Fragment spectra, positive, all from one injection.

{"spectrum": 1, "selected_ion_mz": 163.0748, "mzs": [105.0338, 106.0376, 163.0746], "intensities": [346, 33, 999], "annotation": ["C7H5O+ (C3H6O lost)", "", "C10H11O2+ (precursor)"]}
Ion formula C10H11O2+; adduct and structure open. Observed at 4.0 min.
Ranked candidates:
- Allyl benzoate, C=CCOC(=O)c1ccccc1 as [M+H]+ 0.23
- Benzoylacetone, CC(=O)CC(=O)c1ccccc1 as [M+H]+ 0.11
- 3-hydroxypropyl benzoate, O=C(OCCCO)c1ccccc1 as [M+H-H2O]+ 0.06
- not listed 0.60

{"spectrum": 2, "selected_ion_mz": 171.1012, "mzs": [81.0683, 83.0393, 83.0523, 85.0620, 93.0344, 93.0699, 97.0295, 97.1030, 99.0231, 99.0461, 100.0475, 100.9970, 101.0254, 102.0279, 105.0371, 106.0377, 107.0873, 109.0648, 111.0069, 111.0451, 111.0753, 114.1250, 115.0395, 117.0746, 119.0320, 125.0720, 125.0948, 131.0085, 131.1091, 135.0588, 135.0712, 143.0522, 151.0276, 153.0563, 153.0938, 171.1012], "intensities": [25, 17, 10, 11, 31, 59, 9, 21, 13, 87, 14, 14, 109, 13, 14, 9, 129, 11, 8, 82, 12, 17, 16, 25, 11, 13, 115, 13, 19, 12, 11, 10, 9, 14, 36, 999], "annotation": ["C6H9+ (C3H6O3 lost)", "", "", "", "C6H5O+ (C3H10O2 lost)", "C7H9+ (C2H6O3 lost)", "C5H5O2+ (C4H10O lost)", "C7H13+ (C2H2O3 lost)", "", "", "", "", "", "", "", "", "C8H11+ (CH2O2 + H2O lost)", "C7H9O+ (C2H6O2 lost)", "", "C6H7O2+ (C3H8O lost)", "", "", "C5H7O3+ (C4H8 lost)", "", "", "", "C8H13O+ (CH2O2 lost)", "", "", "", "", "", "", "", "", "C9H15O3+ (precursor)"]}
Ion C9H15O3+, likely [M+H]+ of C9H14O3; structure open. A better scan would help confirm this. Observed at 4.0 min.
Ranked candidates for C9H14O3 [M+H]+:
- 4-methoxy-2-propyl-2,3-dihydropyran-6-one, CCCC1CC(OC)=CC(=O)O1 0.10
- not listed 0.90

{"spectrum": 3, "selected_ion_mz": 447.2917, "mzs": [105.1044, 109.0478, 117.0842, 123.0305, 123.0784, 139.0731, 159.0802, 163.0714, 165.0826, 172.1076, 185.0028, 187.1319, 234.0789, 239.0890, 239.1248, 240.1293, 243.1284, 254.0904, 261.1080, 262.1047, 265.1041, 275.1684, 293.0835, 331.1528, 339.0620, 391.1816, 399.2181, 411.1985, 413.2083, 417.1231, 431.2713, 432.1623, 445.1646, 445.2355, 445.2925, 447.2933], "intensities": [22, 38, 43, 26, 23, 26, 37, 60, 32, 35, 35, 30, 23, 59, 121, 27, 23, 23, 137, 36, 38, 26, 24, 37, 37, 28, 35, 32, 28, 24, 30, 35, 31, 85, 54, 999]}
Best ion formula, uncertain: C21H44NaO8+. This ion alone may not settle the call. Observed at 4.1 min.

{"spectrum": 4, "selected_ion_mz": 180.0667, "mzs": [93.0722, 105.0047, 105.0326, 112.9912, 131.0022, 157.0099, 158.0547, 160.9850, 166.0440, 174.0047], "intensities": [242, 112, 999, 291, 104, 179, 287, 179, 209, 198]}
Ion formula C9H10NO3+; adduct and structure open. A better scan would help confirm this. Some main peaks are unassigned, so the spectrum may be mixed. Observed at 4.1 min.

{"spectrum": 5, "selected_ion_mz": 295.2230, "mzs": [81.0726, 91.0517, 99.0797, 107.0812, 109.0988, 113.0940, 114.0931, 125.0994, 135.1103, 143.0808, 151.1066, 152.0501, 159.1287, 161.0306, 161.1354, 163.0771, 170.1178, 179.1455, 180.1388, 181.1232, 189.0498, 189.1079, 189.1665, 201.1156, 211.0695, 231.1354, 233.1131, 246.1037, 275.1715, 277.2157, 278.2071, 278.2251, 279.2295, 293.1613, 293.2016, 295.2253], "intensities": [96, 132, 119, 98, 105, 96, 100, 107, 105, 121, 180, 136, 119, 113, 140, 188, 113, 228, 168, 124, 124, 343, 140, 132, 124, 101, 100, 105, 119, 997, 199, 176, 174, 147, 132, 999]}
Ion formula C18H31O3+; adduct and structure open. A better scan would help confirm this. Some main peaks are unassigned, so the spectrum may be mixed. Observed at 4.2 min.

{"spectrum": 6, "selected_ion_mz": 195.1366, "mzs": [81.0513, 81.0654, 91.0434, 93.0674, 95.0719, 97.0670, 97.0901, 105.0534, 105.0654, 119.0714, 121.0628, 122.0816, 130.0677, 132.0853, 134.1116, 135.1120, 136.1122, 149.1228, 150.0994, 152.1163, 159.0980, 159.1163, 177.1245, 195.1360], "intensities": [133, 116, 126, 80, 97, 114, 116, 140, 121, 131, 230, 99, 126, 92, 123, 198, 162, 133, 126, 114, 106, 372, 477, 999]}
Best ion formula, uncertain: C12H19O2+. Observed at 4.2 min.

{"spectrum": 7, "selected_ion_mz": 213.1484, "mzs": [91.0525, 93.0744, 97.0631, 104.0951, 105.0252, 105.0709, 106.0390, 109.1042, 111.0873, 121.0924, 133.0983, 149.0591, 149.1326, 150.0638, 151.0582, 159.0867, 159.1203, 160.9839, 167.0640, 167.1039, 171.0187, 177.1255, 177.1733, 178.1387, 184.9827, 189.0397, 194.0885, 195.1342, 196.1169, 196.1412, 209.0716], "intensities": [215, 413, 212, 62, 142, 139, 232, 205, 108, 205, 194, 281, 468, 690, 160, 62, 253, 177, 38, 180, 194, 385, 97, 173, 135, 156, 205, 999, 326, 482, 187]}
Best ion formula, uncertain: C12H21O3+. Some main peaks are unassigned, so the spectrum may be mixed. Observed at 4.2 min.

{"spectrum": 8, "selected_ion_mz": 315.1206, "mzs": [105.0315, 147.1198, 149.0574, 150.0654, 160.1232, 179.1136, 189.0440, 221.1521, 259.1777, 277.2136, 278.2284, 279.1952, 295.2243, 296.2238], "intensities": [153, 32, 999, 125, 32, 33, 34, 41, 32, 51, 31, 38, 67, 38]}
Best ion formula, uncertain: C18H19O5+. A better scan would help confirm this. Some main peaks are unassigned, so the spectrum may be mixed. Observed at 4.2 min.

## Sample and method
Source given for the study: environmental samples
MS platform: maXis
Sample: method: reverse phase C18, positive ESI, maXis II; material: soil swab near human cadaver; treatment: cadaver decomposition; setting: temperate forest facility
Data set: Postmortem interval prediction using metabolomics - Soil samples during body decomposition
